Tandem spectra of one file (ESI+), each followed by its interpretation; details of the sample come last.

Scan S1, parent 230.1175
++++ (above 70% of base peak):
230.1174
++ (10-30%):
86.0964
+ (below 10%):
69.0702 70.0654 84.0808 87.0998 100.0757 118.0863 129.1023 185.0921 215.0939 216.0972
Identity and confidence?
C14H16NO2+; most likely C14H15NO2 as [M+H]+. No structure assigned. Observed at 0.7 min.

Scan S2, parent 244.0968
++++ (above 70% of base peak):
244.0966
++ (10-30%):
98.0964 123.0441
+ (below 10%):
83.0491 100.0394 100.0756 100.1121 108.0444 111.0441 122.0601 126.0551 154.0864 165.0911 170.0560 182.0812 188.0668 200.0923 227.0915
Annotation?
The ion is C14H14NO3+. This scan alone may not settle the call. Observed at 0.7 min.

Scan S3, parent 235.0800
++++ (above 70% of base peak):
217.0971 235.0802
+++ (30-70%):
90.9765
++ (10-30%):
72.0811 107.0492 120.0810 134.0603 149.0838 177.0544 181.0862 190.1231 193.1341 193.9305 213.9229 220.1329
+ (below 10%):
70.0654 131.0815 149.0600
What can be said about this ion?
The ion is C8H12N4NaO3+. This ion alone may not settle the call. Observed at 0.7 min.

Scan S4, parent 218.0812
++++ (above 70% of base peak):
127.0391 [C6H7O3+ (C6H5N lost)] 218.0811 [precursor]
++ (10-30%):
145.0497
+ (below 10%):
81.0336 [C5H5O+] 90.0549 111.0441 [C6H7O2+] 181.0498 189.0694 199.0604
Annotation?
Tentative composition C12H12NO3+. This scan alone may not settle the call. Observed at 0.7 min.

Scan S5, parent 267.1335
++++ (above 70% of base peak):
267.1334 [precursor]
+++ (30-70%):
96.0443 [C5H6NO+]
++ (10-30%):
88.0393 [C3H6NO2+] 90.0548 [C3H8NO2+] 136.0620 206.1175 [C12H16NO2+ (CH3NO2 lost)]
+ (below 10%):
81.0334 [C5H5O+] 83.0492 [C5H7O+] 97.0476 107.0491 [C7H7O+] 121.0649 [C8H9O+] 122.0712 141.0659 [C6H9N2O2+] 158.0813 [C7H12NO3+] 209.0807 [C11H13O4+ (C2H6N2 lost)] 223.0822 250.0706 250.1064
Identity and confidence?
C13H19N2O4+; most likely C13H18N2O4 as [M+H]+. No structure assigned. This scan alone may not settle the call. Observed at 0.7 min.
Possible structures for C13H18N2O4 [M+H]+ (probability): 2-(4-aminobutanoylamino)-3-(4-hydroxyphenyl)propanoic acid, NCCCC(=O)NC(Cc1ccc(O)cc1)C(=O)O (0.33); CC(CC(N)=O)NC(Cc1ccc(O)cc1)C(=O)O (0.11); other (0.56)

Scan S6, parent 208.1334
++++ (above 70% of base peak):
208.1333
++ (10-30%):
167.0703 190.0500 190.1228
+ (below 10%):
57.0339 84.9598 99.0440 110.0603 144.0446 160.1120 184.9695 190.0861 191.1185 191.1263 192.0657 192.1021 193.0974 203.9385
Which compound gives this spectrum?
Tentative composition C12H18NO2+. This scan alone may not settle the call. Observed at 0.7 min.

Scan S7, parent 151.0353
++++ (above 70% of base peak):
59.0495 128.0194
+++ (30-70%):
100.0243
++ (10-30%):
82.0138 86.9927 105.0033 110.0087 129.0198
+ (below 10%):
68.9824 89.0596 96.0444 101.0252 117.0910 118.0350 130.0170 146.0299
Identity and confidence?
Reads as magnesium adduct ion (MgC5H7N2O2+). This scan alone may not settle the call. Observed at 0.7 min.

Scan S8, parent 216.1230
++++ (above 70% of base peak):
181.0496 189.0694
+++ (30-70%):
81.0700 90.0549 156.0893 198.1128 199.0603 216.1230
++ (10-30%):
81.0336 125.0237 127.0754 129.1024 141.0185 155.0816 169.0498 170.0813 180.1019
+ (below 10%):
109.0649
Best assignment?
The ion is C10H18NO4+. This scan alone may not settle the call. Much of the strong signal is not assigned to this ion. Observed at 0.7 min.

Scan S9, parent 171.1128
++++ (above 70% of base peak):
129.1024 [C6H13N2O+ (C2H2O lost)]
+++ (30-70%):
100.1121 [C6H14N+ (C2HNO2 lost)] 125.0598 [C7H9O2+ (CH6N2 lost)] 130.9667 148.9771
++ (10-30%):
84.0808 [C5H10N+ (C3H5NO2 lost)] 89.0710 [C3H9N2O+ (C5H6O lost)] 89.9399 107.9504 111.0805 [C7H11O+ (CH4N2O lost)] 142.1468 149.9614 153.0547
+ (below 10%):
88.9525 124.0760 [C7H10NO+ (CH5NO lost)] 125.9610 149.9405 150.0141
Best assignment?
C8H15N2O2+; most likely C8H14N2O2 as [M+H]+. No structure assigned. Observed at 0.7 min.

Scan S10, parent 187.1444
++++ (above 70% of base peak):
114.0915 [C6H12NO+ (C3H7NO lost)] 128.1071 [C7H14NO+ (C2H5NO lost)] 131.1181 [C6H15N2O+ (C3H4O lost)]
+++ (30-70%):
72.0810 [C4H10N+] 145.1337 [C7H17N2O+ (C2H2O lost)]
++ (10-30%):
55.9348 86.0965 [C5H12N+] 105.9348 128.9510 142.0864 [C7H12NO2+ (C2H7N lost)] 156.0893 163.9401 187.1443 [precursor]
+ (below 10%):
60.0448 [C2H6NO+] 72.0446 [C3H6NO+] 90.9476 125.0599 181.9508
Best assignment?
C9H19N2O2+; most likely C9H18N2O2 as [M+H]+. No structure assigned. Class: Carboxylic acids and derivatives. This scan alone may not settle the call. Observed at 0.7 min.
Possible structures for C9H18N2O2 [M+H]+ (probability): N-(4-acetamidobutyl)propanamide, CCC(=O)NCCCCNC(C)=O (in silico) (0.17); other (0.83)

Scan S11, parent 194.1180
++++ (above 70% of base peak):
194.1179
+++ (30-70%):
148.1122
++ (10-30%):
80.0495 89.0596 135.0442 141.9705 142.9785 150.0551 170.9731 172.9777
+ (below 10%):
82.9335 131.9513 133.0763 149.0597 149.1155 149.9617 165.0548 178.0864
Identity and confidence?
The ion is C11H16NO2+. This scan alone may not settle the call. Observed at 0.7 min.

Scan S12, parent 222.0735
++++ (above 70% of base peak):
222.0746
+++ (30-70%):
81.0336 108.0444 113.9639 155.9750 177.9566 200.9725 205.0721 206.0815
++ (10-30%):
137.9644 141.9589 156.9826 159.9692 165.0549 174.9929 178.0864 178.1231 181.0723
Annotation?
Tentative composition C9H13NNaO4+. This ion alone may not settle the call. Observed at 0.7 min.

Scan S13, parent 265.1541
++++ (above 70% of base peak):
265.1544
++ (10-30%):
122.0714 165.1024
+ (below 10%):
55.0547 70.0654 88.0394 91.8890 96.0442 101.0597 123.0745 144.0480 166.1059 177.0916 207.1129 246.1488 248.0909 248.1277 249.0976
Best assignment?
The ion is C14H21N2O3+. This scan alone may not settle the call. Observed at 0.7 min.

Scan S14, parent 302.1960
++++ (above 70% of base peak):
102.0914 [C5H12NO+]
+++ (30-70%):
302.1960 [precursor]
++ (10-30%):
123.1169 [C9H15+]
+ (below 10%):
62.0604 [C2H8NO+] 81.0700 [C6H9+] 103.0946
What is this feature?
[M+H]+ of C15H27NO5; best candidate, uncertain: CC1(C)CC(OC(=O)CCC(=O)O)CC(C)(C)N1CCO. Observed at 0.7 min.
Possible structures for C15H27NO5 [M+H]+ (probability): CC1(C)CC(OC(=O)CCC(=O)O)CC(C)(C)N1CCO (0.66); CC1(C)CC(O)CC(C)(C)N1CCOC(=O)CCC(=O)O (0.05); CCON1C(C)(C)CC(OC(=O)CCC(=O)O)CC1(C)C (0.04); CC(O)N1C(C)(C)CC(OC(=O)CCC(=O)O)CC1(C)C (0.03); other (0.22)

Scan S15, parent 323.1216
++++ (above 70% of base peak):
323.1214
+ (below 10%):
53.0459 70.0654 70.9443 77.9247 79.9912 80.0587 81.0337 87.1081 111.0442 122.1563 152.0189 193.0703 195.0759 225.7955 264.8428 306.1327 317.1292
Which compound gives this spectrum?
Tentative composition C13H20N2NaO6+. This ion alone may not settle the call. Observed at 0.7 min.

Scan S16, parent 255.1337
++++ (above 70% of base peak):
148.1122 [C10H14N+] 175.1231 [C11H15N2+ (CH4O4 lost)]
++ (10-30%):
84.0809 [C5H10N+] 158.0963 [C11H12N+ (CH7NO4 lost)] 176.1263 255.1335 [precursor]
+ (below 10%):
81.0336 [C5H5O+] 82.0653 [C5H8N+] 94.0650 [C6H8N+] 114.1279 [C7H16N+] 149.1154 163.1229 [C10H15N2+ (C2H4O4 lost)] 176.1072 [C11H14NO+ (CH5NO3 lost)] 210.1242 219.1126 [C12H15N2O2+ (2 H2O lost)] 237.1229 [C12H17N2O3+ (H2O lost)] 238.1075 [C12H16NO4+ (NH3 lost)]
Annotation?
[M+H]+ of C12H18N2O4; best candidate, uncertain: pyrraline, NC(CCCCn1c(C=O)ccc1CO)C(=O)O. Observed at 0.8 min.
Possible structures for C12H18N2O4 [M+H]+ (probability): pyrraline, NC(CCCCn1c(C=O)ccc1CO)C(=O)O (0.68); NC(CCCCc1cc(CO)[nH]c1C=O)C(=O)O (0.04); other (0.28)

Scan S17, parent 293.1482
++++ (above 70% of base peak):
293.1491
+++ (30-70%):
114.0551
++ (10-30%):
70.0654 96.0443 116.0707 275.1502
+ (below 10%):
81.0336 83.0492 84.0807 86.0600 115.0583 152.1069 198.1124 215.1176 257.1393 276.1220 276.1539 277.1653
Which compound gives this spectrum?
Losses from the precursor: NH3 to 276.1220. By mass alone: 152.1069 C9H14NO+, 116.0707 C5H10NO2+, 114.0551 C5H8NO2+, 96.0443 C5H6NO+, 86.0600 C4H8NO+, 84.0807 C5H10N+, 83.0492 C5H7O+, 81.0336 C5H5O+, 70.0654 C4H8N+. Observed at 0.8 min.

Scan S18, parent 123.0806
++++ (above 70% of base peak):
123.0805 [precursor]
++ (10-30%):
79.0180 [C5H3O+ (C3H8 lost)]
+ (below 10%):
55.0183 [C3H3O+ (C5H8 lost)] 55.9348 56.9652 67.0545 [C5H7+ (C3H4O lost)] 70.0128 79.0544 [C6H7+ (C2H4O lost)] 80.0495 88.0231 95.0491 [C6H7O+ (C2H4 lost)] 95.0854 [C7H11+ (CO lost)] 96.0443 97.0076 100.0243 105.0700 [C8H9+ (H2O lost)] 112.0393 118.0351
What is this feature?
C8H11O+; most likely C8H10O as [M+H]+. No structure assigned. Observed at 0.8 min.
Possible structures for C8H10O [M+H]+ (probability): 1-Phenylethanol, CC(O)c1ccccc1 (0.12); 2-Phenylethanol, OCCc1ccccc1 (0.05); 2-Methylbenzyl alcohol, Cc1ccccc1CO (0.05); other (0.78)

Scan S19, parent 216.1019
++++ (above 70% of base peak):
121.0649 [C8H9O+ (C5H5NO lost)]
++ (10-30%):
96.0443 [C5H6NO+] 122.0682 198.1128 216.1019 [precursor]
+ (below 10%):
125.0235 138.0915 189.0694
What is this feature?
Tentative composition C13H14NO2+. Observed at 0.8 min.

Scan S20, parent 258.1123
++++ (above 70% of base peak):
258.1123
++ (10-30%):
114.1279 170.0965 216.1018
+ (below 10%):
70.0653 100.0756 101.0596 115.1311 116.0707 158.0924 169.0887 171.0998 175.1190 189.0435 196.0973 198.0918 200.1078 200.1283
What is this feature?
Tentative composition C15H16NO3+. Observed at 0.8 min.

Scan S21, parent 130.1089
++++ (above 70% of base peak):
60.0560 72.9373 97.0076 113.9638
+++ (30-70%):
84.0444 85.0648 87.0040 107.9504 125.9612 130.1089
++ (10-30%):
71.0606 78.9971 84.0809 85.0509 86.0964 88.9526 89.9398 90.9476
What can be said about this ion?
C4H12N5+; most likely C4H11N5 as [M+H]+. No structure assigned. Much of the strong signal is not assigned to this ion. Observed at 0.8 min.

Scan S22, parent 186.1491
++++ (above 70% of base peak):
186.1492 [precursor]
+++ (30-70%):
128.1072 [C7H14NO+ (C3H6O lost)] 140.1436 [C9H18N+ (CH2O2 lost)] 145.1337
++ (10-30%):
55.9349 84.0808 [C5H10N+] 86.0965 [C5H12N+] 105.9349 128.9509 163.9402 168.0655
+ (below 10%):
90.9477 109.0649 [C7H9O+ (C3H11NO lost)] 116.0707 [C5H10NO2+ (C5H10 lost)] 123.9456 126.0916 [C7H12NO+ (C3H8O lost)] 140.0710 181.9510
Annotation?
C10H20NO2+; most likely C10H19NO2 as [M+H]+. No structure assigned. Observed at 0.8 min.

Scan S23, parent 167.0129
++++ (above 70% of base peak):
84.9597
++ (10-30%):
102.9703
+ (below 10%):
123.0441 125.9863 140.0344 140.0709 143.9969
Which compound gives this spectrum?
Reads as calcium adduct ion (CaC5H7N2O2+). Observed at 0.8 min.

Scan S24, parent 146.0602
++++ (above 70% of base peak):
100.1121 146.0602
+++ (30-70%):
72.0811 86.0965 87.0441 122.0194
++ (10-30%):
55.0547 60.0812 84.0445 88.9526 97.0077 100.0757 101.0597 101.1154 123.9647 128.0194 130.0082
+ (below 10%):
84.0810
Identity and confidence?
The ion is C9H8NO+. This scan alone may not settle the call. Much of the strong signal is not assigned to this ion. Observed at 0.8 min.

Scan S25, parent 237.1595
++++ (above 70% of base peak):
192.0657 237.1596 [precursor]
+++ (30-70%):
101.0598 [C5H9O2+] 137.1076 [C8H13N2+]
++ (10-30%):
55.0547 [C4H7+] 83.0492 [C5H7O+] 90.9766 138.0552 [C7H8NO2+ (C6H13N lost)] 148.1121 [C10H14N+ (C3H7NO2 lost)] 164.0704 [C9H10NO2+ (C4H11N lost)] 175.1229 [C11H15N2+ (C2H6O2 lost)] 213.9226 220.0967
+ (below 10%):
121.0648 [C8H9O+] 163.0388 163.1234 [C10H15N2+ (C3H6O2 lost)] 192.1021 [C11H14NO2+ (C2H7N lost)] 193.0976 [C10H13N2O2+ (C3H8 lost)]
Which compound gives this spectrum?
The ion is C13H21N2O2+. This scan alone may not settle the call. Observed at 0.8 min.

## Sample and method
Organism or sample type: Homo sapiens
MS platform: Q Exactive
Clinical group: schizophrenia
Method: positive mode, Q Exactive
Material: stool
Study: Schizophrenia and aging study
Keywords: Metabolomics, Stool, LC/MS
MassIVE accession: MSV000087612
